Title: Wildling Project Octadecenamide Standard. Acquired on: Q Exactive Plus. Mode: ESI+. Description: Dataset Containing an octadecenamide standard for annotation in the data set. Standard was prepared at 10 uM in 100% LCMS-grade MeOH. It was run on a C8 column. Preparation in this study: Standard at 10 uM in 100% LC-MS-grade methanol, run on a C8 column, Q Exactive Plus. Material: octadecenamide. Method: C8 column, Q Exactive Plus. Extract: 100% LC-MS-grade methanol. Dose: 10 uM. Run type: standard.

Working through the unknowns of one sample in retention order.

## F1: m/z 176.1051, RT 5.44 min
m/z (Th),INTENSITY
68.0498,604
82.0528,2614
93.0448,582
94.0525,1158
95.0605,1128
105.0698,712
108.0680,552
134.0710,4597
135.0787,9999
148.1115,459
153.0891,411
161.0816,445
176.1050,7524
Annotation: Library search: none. Formula: undetermined. Low-mass fragments fit 134.0710 C7H8N3+, 105.0698 C8H9+, 68.0498 C4H6N+.

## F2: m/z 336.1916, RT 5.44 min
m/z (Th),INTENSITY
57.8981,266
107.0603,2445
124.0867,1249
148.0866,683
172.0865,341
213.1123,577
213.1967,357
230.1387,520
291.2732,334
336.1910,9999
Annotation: Ion C18H22N7+, likely [M+H]+ of C18H21N7; structure open. Confidence 0.82.
Fragment ions: 107.0603 C6H7N2+; 124.0867 C6H10N3+; 148.0866 C8H10N3+; 172.0865 C10H10N3+; 213.1123 C12H13N4+; 336.1910 C18H22N7+ precursor

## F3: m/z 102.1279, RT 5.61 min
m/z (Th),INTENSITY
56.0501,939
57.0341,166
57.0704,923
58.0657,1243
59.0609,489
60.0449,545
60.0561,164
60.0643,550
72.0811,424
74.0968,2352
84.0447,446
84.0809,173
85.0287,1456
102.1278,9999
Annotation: [M+H]+ of C6H15N; best candidate, uncertain: Triethylamine, CCN(CC)CC. Likely class: Organonitrogen compounds. Confidence 0.59.
Ranked candidates for C6H15N [M+H]+: Triethylamine, CCN(CC)CC 59%; N,N-dimethylbutylamine, CCCCN(C)C 4%; hexylamine, CCCCCCN 3%; something else 34%
Fragment ions: 57.0704 C4H9+ loss of C2H7N; 58.0657 C3H8N+ loss of C3H8; 72.0811 C4H10N+ loss of C2H6; 74.0968 C4H12N+ loss of C2H4; 102.1278 C6H16N+ precursor

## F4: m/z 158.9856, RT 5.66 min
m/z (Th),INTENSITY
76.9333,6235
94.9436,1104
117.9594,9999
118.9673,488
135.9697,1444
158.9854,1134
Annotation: Reads as inorganic or metal-containing ion. Confidence 0.80.

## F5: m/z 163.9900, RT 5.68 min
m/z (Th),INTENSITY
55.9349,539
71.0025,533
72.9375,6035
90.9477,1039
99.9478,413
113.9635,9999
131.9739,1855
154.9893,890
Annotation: Reads as inorganic or metal-containing ion. Confidence 0.80.

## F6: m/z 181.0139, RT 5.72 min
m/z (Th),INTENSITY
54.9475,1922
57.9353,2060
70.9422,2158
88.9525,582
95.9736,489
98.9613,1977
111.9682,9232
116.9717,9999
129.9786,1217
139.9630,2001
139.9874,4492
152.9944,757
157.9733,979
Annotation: Reads as inorganic or metal-containing ion. Confidence 0.80.

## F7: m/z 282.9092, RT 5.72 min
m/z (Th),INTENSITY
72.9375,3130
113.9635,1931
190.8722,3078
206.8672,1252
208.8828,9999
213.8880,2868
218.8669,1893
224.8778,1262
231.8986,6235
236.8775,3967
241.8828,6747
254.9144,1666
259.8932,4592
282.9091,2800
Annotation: Reads as inorganic or metal-containing ion. Confidence 0.80.

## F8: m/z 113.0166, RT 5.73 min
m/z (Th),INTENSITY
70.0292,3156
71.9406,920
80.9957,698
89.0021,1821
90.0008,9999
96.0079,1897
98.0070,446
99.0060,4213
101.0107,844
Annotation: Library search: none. Formula: undetermined.

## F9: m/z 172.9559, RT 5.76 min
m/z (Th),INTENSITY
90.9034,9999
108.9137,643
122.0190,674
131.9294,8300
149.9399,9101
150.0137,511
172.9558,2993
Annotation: Reads as inorganic or metal-containing ion. Confidence 0.80.

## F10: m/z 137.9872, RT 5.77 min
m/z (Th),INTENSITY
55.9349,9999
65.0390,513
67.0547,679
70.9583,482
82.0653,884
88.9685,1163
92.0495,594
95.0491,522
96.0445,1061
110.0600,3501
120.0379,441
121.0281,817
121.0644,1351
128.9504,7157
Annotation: Reads as inorganic or metal-containing ion. Confidence 0.80.

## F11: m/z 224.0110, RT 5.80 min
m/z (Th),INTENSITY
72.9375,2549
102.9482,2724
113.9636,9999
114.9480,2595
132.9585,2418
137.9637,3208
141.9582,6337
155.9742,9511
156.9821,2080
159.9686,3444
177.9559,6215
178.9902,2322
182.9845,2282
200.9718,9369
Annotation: Reads as inorganic or metal-containing ion. Confidence 0.80.

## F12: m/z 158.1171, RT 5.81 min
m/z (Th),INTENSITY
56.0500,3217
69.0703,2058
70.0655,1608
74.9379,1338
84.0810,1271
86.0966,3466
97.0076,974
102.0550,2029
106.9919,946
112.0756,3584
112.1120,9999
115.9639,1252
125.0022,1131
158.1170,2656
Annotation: Ion C8H16NO2+, likely [M+H]+ of C8H15NO2; structure open. Confidence 0.83.
Ranked candidates for C8H15NO2 [M+H]+: 2-(ethenylamino)-4-methylpentanoic acid, C=CNC(CC(C)C)C(=O)O 12%; 2-methyl-4-(2-methylpropyl)-1,3-oxazolidin-5-one, CC(C)CC1NC(C)OC1=O 4%; something else 84%
Fragment ions: 56.0500 C3H6N+; 69.0703 C5H9+ loss of C3H7NO2; 70.0655 C4H8N+ loss of C4H8O2; 84.0810 C5H10N+ loss of C3H6O2; 86.0966 C5H12N+ loss of C3H4O2; 102.0550 C4H8NO2+ loss of C4H8; 112.0756 C6H10NO+ loss of C2H6O; 112.1120 C7H14N+ loss of CH2O2; 158.1170 C8H16NO2+ precursor

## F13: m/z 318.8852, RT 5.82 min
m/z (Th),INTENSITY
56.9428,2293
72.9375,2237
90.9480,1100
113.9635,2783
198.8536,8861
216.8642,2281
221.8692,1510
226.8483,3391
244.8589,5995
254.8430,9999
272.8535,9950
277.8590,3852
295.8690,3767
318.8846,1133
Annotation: Reads as inorganic or metal-containing ion. Confidence 0.80.

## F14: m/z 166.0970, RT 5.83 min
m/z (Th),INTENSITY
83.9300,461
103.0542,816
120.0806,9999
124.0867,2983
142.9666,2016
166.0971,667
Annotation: Ion C8H12N3O+, likely [M+H]+ of C8H11N3O; structure open.

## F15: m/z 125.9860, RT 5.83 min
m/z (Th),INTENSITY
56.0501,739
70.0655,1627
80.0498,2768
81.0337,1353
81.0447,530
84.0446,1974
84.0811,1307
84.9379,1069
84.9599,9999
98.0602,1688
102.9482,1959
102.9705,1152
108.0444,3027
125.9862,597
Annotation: Probably not a sample metabolite as such: calcium adduct ion, CaC3H4NO2+. Confidence 0.65.

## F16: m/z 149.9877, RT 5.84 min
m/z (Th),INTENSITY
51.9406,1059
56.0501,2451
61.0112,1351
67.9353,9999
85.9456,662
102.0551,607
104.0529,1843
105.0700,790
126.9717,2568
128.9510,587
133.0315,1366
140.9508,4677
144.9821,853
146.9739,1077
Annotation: Reads as inorganic or metal-containing ion. Confidence 0.80.

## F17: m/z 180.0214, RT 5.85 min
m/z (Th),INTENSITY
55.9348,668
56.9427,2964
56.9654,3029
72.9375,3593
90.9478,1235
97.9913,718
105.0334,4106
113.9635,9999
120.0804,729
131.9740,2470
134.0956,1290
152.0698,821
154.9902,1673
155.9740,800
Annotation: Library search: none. Formula: undetermined.

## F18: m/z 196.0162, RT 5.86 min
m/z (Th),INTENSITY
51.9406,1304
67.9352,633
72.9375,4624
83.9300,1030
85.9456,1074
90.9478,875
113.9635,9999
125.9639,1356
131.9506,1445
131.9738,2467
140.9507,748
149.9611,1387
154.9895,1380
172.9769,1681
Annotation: Reads as inorganic or metal-containing ion. Confidence 0.80.

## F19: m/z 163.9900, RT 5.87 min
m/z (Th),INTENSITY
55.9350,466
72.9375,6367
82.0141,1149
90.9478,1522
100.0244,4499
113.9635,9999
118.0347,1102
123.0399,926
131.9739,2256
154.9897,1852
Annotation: Probably not a sample metabolite as such: iron adduct ion, FeC5H6N3+. Confidence 0.89.

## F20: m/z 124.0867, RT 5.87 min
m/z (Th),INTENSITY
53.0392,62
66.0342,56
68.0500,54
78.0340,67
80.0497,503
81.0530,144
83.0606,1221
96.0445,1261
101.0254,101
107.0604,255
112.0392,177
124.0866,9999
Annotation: Composition C6H10N3+; not identified further. Likely class: Diazines. Confidence 1.00.
Fragment ions: 53.0392 C4H5+ loss of C2H5N3; 66.0342 C4H4N+ loss of C2H6N2; 68.0500 C4H6N+ loss of C2H4N2; 78.0340 C5H4N+ loss of CH6N2; 80.0497 C5H6N+ loss of CH4N2; 83.0606 C4H7N2+ loss of C2H3N; 107.0604 C6H7N2+ loss of NH3; 124.0866 C6H10N3+ precursor

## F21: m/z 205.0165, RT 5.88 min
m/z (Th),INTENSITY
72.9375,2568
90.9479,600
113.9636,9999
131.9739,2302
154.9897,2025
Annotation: Reads as inorganic or metal-containing ion. Confidence 0.80.

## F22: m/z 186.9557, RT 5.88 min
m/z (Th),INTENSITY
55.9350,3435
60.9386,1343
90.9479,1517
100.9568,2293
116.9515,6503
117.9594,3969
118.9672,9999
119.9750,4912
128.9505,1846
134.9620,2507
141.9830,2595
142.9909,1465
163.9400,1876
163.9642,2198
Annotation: Reads as inorganic or metal-containing ion. Confidence 0.80.

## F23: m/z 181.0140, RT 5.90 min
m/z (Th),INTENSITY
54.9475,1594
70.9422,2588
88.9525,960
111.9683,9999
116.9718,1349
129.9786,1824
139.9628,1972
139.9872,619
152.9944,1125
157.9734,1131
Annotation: Reads as inorganic or metal-containing ion. Confidence 0.80.

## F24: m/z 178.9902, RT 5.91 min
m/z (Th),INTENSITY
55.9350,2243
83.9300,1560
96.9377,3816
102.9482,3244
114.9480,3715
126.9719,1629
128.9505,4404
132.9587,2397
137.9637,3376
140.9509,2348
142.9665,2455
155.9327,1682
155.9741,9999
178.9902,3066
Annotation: Reads as inorganic or metal-containing ion. Confidence 0.80.

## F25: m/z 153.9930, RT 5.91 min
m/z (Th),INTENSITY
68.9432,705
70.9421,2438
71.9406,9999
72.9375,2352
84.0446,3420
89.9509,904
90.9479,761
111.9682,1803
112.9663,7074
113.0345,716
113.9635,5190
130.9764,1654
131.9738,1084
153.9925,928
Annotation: Reads as inorganic or metal-containing ion. A better scan would help confirm this. Confidence 0.78.

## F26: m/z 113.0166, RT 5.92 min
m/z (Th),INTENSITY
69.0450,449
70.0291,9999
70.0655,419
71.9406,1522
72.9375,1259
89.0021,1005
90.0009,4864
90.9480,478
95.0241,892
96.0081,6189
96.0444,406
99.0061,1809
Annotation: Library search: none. Formula: undetermined.

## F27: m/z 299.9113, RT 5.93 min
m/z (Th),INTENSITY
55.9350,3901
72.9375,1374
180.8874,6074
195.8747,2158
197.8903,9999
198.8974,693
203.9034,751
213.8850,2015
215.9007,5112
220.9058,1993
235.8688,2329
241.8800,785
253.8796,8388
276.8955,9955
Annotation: Reads as inorganic or metal-containing ion. Confidence 0.80.

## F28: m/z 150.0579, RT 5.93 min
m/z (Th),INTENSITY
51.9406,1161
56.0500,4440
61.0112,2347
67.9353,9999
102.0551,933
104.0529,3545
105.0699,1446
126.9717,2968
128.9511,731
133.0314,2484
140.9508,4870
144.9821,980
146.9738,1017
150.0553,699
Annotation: Best structure, with high confidence: Methionine, CSCCC(N)C(=O)O (C5H11NO2S, [M+H]+). Much of the strong signal is not assigned to this ion.

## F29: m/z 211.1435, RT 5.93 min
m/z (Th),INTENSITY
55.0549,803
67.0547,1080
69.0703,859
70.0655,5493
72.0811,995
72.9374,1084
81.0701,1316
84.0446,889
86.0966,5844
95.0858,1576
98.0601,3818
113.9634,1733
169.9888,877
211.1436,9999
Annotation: [M+H]+ of C11H18N2O2; probably Cyclo(proline-leucine), CC(C)CC1NC(=O)C2CCCN2C1=O or a near isomer. Likely class: Carboxylic acids and derivatives. Confidence 0.82.
Ranked candidates for C11H18N2O2 [M+H]+: Cyclo(proline-leucine), CC(C)CC1NC(=O)C2CCCN2C1=O 48%; something else 52%
Fragment ions: 55.0549 C4H7+; 67.0547 C5H7+; 69.0703 C5H9+; 70.0655 C4H8N+; 72.0811 C4H10N+; 81.0701 C6H9+; 84.0446 C4H6NO+; 86.0966 C5H12N+; 95.0858 C7H11+; 98.0601 C5H8NO+; 211.1436 C11H19N2O2+ precursor
